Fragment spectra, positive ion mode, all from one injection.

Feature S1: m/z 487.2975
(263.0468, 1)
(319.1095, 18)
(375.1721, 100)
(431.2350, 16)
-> Tentatively CC(C)(C)c1cc2c(c(C(C)(C)C)c1)OP(=O)(O)Oc1c(cc(C(C)(C)C)cc1C(C)(C)C)C2 (C29H43O4P, [M+H]+). Likely class: Organic phosphoric acids and derivatives. tR 6.2 min.
Ranked candidates for C29H43O4P [M+H]+: CC(C)(C)c1cc2c(c(C(C)(C)C)c1)OP(=O)(O)Oc1c(cc(C(C)(C)C)cc1C(C)(C)C)C2 54%; CC(C)(C)c1ccc2c(C(C)(C)C)c1Cc1c(C(C)(C)C)ccc(c1C(C)(C)C)OP(=O)(O)O2 4%; COP1(=O)Oc2c(cc(C(C)(C)C)cc2C(C)(C)C)-c2cc(C(C)(C)C)cc(C(C)(C)C)c2O1 4%; CC(C)(C)c1cc2c(c(C(C)(C)C)c1)Cc1c(cc(C(C)(C)C)cc1C(C)(C)C)OP(=O)(O)O2 4%; none of these 34%
Peaks: 431.2350 = C25H36O4P+ (loss of C4H8); 375.1721 = C21H28O4P+ (loss of C8H16); 319.1095 = C17H20O4P+ (loss of C12H24)

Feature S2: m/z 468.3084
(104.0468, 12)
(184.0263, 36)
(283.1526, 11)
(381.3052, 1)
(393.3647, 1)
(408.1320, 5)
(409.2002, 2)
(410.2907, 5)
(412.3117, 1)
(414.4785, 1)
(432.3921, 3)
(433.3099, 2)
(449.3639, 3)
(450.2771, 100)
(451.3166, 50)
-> Best ion formula, uncertain: C22H47NO7P+. This scan alone may not settle the call. tR 6.5 min.

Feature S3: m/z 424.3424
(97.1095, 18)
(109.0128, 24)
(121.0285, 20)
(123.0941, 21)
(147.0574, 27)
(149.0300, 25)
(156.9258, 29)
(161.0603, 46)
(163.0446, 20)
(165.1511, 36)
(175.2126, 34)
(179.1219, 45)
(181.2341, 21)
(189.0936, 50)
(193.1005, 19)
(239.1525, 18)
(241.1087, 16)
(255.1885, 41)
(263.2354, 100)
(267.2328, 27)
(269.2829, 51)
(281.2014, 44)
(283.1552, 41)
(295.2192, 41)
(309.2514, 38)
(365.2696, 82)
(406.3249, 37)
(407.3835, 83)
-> Best ion formula, uncertain: C25H46NO4+. This scan alone may not settle the call. Much of the strong signal is not assigned to this ion. tR 6.6 min.

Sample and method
Organism: Homo sapiens
Acquired on: LTQ Velos ETD
Material: blood plasma
Method: LC-MS/MS lipidomics, positive mode
Clinical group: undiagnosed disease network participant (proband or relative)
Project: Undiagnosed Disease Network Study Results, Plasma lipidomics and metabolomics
